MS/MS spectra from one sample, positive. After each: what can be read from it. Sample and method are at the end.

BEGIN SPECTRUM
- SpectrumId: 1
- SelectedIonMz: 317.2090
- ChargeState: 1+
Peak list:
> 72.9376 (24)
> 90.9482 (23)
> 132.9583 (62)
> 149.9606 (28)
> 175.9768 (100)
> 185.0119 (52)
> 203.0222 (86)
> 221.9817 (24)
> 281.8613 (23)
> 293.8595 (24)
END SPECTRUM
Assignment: Unassigned. It comes off at 1.1 min.

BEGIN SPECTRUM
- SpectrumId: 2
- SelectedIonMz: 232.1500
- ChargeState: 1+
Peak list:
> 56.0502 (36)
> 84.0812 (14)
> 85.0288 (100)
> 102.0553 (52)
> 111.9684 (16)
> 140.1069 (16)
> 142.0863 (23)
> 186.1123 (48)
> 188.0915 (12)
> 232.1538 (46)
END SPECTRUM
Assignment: Low-mass fragments fit 84.0812 C5H10N+, 56.0502 C3H6N+. It comes off at 1.1 min.

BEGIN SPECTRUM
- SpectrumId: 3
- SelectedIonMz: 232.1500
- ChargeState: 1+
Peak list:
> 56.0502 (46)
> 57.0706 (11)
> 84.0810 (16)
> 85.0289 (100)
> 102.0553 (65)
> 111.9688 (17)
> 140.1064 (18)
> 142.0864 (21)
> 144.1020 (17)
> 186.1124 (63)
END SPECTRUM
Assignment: Low-mass fragments fit 84.0810 C5H10N+, 57.0706 C4H9+, 56.0502 C3H6N+. Often a marker: 84.0810 (lysine or pipecolate immonium); isomers are possible. It comes off at 1.2 min.

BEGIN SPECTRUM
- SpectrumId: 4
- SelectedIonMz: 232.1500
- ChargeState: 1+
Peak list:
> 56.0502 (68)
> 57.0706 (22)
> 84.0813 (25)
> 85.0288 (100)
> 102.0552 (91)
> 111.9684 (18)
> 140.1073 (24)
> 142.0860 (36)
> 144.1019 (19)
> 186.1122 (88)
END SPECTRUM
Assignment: Low-mass fragments fit 84.0813 C5H10N+, 57.0706 C4H9+, 56.0502 C3H6N+. Often a marker: 84.0813 (lysine or pipecolate immonium); isomers are possible. It comes off at 1.2 min.

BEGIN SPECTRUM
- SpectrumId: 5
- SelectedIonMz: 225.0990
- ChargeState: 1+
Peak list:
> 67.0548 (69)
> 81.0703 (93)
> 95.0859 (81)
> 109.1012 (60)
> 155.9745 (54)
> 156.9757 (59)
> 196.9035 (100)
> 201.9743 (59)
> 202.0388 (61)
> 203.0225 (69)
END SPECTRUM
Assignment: Low-mass fragments fit 109.1012 C8H13+, 95.0859 C7H11+, 81.0703 C6H9+, 67.0548 C5H7+. It comes off at 1.2 min.

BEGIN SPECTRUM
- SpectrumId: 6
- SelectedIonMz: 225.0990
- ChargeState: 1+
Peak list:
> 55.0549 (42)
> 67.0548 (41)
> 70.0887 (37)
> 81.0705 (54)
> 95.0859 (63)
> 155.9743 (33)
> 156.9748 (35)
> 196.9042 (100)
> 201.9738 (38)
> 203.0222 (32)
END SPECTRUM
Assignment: Low-mass fragments fit 95.0859 C7H11+, 81.0705 C6H9+, 67.0548 C5H7+, 55.0549 C4H7+. It comes off at 1.2 min.

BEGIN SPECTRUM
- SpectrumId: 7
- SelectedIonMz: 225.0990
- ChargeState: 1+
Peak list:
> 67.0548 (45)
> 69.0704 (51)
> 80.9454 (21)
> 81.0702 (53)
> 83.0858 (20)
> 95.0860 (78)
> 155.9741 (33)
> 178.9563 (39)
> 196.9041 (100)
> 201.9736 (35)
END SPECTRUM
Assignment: Low-mass fragments fit 95.0860 C7H11+, 83.0858 C6H11+, 81.0702 C6H9+, 69.0704 C5H9+, 67.0548 C5H7+. It comes off at 1.2 min.

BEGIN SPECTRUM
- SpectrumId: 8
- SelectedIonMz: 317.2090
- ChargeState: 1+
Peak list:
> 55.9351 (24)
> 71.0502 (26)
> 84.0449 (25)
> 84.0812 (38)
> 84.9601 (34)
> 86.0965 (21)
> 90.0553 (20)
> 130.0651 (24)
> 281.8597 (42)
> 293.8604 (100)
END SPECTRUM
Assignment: Low-mass fragments fit 90.0553 C3H8NO2+, 86.0965 C5H12N+, 84.0812 C5H10N+, 84.0449 C4H6NO+, 71.0502 C4H7O+. Often a marker: 86.0965 (leucine or isoleucine immonium), 84.0812 (lysine or pipecolate immonium), 84.0449 (glutamate or glutamine fragment); isomers are possible. It comes off at 1.2 min.

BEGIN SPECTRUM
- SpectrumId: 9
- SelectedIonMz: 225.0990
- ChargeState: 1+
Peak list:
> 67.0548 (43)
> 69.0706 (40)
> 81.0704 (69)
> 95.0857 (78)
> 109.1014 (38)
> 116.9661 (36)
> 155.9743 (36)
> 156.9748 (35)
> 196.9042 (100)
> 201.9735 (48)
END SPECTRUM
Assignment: Low-mass fragments fit 109.1014 C8H13+, 95.0857 C7H11+, 81.0704 C6H9+, 69.0706 C5H9+, 67.0548 C5H7+. It comes off at 1.3 min.

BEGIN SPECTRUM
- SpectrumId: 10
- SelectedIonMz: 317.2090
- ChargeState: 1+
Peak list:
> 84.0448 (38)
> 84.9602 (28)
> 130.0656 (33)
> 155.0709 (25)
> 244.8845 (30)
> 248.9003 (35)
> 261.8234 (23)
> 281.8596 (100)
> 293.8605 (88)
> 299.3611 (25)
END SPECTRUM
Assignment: Low-mass fragments fit 84.0448 C4H6NO+. Often a marker: 84.0448 (glutamate or glutamine fragment); isomers are possible. It comes off at 1.3 min.

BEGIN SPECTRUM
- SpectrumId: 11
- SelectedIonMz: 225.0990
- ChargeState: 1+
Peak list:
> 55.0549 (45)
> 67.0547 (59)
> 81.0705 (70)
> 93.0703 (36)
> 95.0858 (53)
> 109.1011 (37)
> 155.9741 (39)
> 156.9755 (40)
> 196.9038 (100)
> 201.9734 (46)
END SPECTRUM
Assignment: Low-mass fragments fit 95.0858 C7H11+, 93.0703 C7H9+, 81.0705 C6H9+, 67.0547 C5H7+, 55.0549 C4H7+. It comes off at 1.3 min.

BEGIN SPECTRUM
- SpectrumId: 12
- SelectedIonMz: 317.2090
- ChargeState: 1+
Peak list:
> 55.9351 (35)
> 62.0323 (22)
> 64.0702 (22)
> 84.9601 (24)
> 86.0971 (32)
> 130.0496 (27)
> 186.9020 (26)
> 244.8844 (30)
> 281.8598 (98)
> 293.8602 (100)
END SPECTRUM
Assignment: Low-mass fragments fit 86.0971 C5H12N+. Often a marker: 86.0971 (leucine or isoleucine immonium); isomers are possible. It comes off at 1.3 min.

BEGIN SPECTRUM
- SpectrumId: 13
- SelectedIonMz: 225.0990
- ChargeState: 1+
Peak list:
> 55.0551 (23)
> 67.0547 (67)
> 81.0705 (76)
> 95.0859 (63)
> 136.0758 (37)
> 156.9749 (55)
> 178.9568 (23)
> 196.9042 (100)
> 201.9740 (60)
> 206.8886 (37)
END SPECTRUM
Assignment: Low-mass fragments fit 95.0859 C7H11+, 81.0705 C6H9+, 67.0547 C5H7+, 55.0551 C4H7+. It comes off at 1.3 min.

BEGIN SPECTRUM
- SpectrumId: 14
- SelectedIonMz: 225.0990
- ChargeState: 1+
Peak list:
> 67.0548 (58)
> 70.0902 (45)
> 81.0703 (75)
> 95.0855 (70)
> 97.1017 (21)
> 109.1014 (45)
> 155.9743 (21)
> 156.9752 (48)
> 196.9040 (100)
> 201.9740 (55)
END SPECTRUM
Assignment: Low-mass fragments fit 109.1014 C8H13+, 95.0855 C7H11+, 81.0703 C6H9+, 67.0548 C5H7+. It comes off at 1.3 min.

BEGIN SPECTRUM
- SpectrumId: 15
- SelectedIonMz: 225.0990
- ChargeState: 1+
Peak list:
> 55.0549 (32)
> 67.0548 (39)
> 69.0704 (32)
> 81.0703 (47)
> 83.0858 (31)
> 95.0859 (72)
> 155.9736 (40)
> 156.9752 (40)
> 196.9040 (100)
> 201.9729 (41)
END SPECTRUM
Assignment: Low-mass fragments fit 95.0859 C7H11+, 83.0858 C6H11+, 81.0703 C6H9+, 69.0704 C5H9+, 67.0548 C5H7+, 55.0549 C4H7+. It comes off at 1.4 min.

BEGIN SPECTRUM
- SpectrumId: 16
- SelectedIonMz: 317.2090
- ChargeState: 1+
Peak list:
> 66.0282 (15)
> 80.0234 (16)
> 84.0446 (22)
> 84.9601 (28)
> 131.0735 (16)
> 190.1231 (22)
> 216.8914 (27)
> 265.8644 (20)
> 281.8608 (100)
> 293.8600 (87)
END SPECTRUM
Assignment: Low-mass fragments fit 84.0446 C4H6NO+, 80.0234 C3H2N3+. Often a marker: 84.0446 (glutamate or glutamine fragment); isomers are possible. It comes off at 1.4 min.

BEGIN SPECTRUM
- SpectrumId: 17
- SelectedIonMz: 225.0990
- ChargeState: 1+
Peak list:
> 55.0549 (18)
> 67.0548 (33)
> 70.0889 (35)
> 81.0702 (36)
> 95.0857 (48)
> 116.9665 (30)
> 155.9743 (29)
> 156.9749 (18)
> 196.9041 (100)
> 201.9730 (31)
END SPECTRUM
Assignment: Low-mass fragments fit 95.0857 C7H11+, 81.0702 C6H9+, 67.0548 C5H7+, 55.0549 C4H7+. It comes off at 1.4 min.

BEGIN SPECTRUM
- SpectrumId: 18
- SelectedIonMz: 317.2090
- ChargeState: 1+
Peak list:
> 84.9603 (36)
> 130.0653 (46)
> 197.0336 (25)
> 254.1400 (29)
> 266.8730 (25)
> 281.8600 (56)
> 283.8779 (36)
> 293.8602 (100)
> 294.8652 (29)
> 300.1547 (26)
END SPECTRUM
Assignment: Not annotated. It comes off at 1.4 min.

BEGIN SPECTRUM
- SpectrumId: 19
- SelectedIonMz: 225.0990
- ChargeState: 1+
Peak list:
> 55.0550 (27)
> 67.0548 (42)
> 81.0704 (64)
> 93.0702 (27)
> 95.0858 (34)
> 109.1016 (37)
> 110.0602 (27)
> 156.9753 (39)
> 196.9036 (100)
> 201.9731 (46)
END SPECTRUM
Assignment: Low-mass fragments fit 109.1016 C8H13+, 95.0858 C7H11+, 93.0702 C7H9+, 81.0704 C6H9+, 67.0548 C5H7+, 55.0550 C4H7+. It comes off at 1.4 min.

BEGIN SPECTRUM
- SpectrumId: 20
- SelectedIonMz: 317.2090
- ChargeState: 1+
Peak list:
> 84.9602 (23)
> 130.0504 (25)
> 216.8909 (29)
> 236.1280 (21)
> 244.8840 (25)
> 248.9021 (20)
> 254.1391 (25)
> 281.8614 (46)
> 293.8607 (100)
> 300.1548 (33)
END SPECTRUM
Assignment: Low-mass fragments fit 130.0504 C5H8NO3+. It comes off at 1.4 min.

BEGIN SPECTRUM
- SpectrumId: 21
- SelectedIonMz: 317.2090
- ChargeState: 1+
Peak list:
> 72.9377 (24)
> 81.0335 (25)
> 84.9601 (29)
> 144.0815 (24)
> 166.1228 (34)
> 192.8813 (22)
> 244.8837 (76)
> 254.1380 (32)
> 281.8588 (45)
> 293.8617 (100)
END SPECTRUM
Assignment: No confident match or formula. It comes off at 1.4 min.

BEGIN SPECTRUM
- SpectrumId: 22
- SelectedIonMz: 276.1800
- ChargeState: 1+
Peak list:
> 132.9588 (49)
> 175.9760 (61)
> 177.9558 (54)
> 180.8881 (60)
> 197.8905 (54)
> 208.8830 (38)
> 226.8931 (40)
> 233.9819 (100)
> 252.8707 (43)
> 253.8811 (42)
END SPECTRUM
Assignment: Reads as inorganic or metal-containing ion. This scan alone may not settle the call. (p = 0.78). It comes off at 1.4 min.

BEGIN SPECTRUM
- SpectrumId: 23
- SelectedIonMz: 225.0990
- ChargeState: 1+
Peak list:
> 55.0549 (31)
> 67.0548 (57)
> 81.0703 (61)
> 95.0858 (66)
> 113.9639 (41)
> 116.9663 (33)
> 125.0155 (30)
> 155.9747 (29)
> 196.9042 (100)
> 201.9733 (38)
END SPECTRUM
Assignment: Low-mass fragments fit 95.0858 C7H11+, 81.0703 C6H9+, 67.0548 C5H7+, 55.0549 C4H7+. It comes off at 1.4 min.

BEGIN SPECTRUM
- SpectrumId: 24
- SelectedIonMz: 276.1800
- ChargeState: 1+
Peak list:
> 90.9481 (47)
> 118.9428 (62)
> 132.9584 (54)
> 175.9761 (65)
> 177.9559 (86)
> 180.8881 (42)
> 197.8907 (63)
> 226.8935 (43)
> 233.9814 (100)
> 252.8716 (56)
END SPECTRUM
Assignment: Reads as inorganic or metal-containing ion. This scan alone may not settle the call. (p = 0.78). It comes off at 1.5 min.

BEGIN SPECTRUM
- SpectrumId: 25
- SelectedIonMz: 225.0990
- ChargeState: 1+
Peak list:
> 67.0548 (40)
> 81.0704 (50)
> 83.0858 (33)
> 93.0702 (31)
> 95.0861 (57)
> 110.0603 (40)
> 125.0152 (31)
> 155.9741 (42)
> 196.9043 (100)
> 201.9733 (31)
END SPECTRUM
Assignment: Low-mass fragments fit 95.0861 C7H11+, 93.0702 C7H9+, 83.0858 C6H11+, 81.0704 C6H9+, 67.0548 C5H7+. It comes off at 1.5 min.

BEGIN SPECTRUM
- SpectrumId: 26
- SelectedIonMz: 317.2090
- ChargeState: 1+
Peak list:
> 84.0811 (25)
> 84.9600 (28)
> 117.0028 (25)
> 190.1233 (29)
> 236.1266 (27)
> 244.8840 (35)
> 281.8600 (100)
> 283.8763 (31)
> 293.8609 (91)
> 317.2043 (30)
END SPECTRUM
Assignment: Low-mass fragments fit 84.0811 C5H10N+. Often a marker: 84.0811 (lysine or pipecolate immonium); isomers are possible. It comes off at 1.5 min.

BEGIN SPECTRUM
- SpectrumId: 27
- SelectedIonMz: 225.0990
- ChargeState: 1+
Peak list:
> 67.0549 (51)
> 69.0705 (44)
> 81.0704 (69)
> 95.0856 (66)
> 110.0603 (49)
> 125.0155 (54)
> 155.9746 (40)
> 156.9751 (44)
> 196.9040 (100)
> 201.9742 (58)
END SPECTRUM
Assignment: Low-mass fragments fit 95.0856 C7H11+, 81.0704 C6H9+, 69.0705 C5H9+, 67.0549 C5H7+. It comes off at 1.5 min.

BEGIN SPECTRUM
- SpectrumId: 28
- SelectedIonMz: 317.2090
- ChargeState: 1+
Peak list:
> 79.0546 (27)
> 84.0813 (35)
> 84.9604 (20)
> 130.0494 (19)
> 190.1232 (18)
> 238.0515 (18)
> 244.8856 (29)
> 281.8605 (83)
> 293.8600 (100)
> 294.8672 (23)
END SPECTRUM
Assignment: Low-mass fragments fit 84.0813 C5H10N+, 79.0546 C6H7+. Often a marker: 84.0813 (lysine or pipecolate immonium); isomers are possible. It comes off at 1.5 min.

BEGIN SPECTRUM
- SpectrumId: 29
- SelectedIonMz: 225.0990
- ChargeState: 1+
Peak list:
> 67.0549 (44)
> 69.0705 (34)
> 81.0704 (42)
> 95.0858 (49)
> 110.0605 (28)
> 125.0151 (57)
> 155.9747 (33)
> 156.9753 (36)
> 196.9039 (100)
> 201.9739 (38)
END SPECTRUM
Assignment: Low-mass fragments fit 95.0858 C7H11+, 81.0704 C6H9+, 69.0705 C5H9+, 67.0549 C5H7+. It comes off at 1.6 min.

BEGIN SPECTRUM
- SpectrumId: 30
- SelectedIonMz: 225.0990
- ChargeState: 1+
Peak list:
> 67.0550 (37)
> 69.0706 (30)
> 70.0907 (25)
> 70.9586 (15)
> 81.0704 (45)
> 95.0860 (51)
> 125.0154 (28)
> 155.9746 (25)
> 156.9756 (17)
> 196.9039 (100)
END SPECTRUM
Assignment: Low-mass fragments fit 95.0860 C7H11+, 81.0704 C6H9+, 69.0706 C5H9+, 67.0550 C5H7+. It comes off at 1.6 min.

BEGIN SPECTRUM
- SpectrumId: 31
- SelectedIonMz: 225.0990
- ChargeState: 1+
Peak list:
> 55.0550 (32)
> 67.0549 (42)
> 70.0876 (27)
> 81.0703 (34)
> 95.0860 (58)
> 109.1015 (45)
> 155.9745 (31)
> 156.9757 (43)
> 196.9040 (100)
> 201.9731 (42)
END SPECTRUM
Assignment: Low-mass fragments fit 109.1015 C8H13+, 95.0860 C7H11+, 81.0703 C6H9+, 67.0549 C5H7+, 55.0550 C4H7+. It comes off at 1.7 min.

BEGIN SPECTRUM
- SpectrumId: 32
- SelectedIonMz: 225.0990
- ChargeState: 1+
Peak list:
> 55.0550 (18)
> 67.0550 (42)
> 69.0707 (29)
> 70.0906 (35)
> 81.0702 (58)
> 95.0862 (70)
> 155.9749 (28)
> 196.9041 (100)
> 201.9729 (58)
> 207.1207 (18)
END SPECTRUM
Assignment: Low-mass fragments fit 95.0862 C7H11+, 81.0702 C6H9+, 69.0707 C5H9+, 67.0550 C5H7+, 55.0550 C4H7+. It comes off at 1.7 min.

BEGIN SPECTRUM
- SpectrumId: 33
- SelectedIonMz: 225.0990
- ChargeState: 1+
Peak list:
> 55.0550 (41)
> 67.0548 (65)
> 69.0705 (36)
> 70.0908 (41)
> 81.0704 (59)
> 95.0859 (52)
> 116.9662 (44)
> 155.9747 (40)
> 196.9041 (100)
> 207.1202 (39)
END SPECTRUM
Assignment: Low-mass fragments fit 95.0859 C7H11+, 81.0704 C6H9+, 69.0705 C5H9+, 67.0548 C5H7+, 55.0550 C4H7+. It comes off at 1.7 min.

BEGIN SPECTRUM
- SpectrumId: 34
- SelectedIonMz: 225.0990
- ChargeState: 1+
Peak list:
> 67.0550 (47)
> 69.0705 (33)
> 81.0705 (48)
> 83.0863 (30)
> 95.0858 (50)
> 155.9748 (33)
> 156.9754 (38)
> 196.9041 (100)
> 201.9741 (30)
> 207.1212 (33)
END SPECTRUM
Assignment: Low-mass fragments fit 95.0858 C7H11+, 83.0863 C6H11+, 81.0705 C6H9+, 69.0705 C5H9+, 67.0550 C5H7+. It comes off at 1.7 min.

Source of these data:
Organism or sample type: Papio
Acquired on: Q Exactive
Preparation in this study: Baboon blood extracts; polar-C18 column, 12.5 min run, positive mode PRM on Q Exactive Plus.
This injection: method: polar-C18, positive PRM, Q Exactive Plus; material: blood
Data set: Massive UTEP BB Pos PRM 04192019
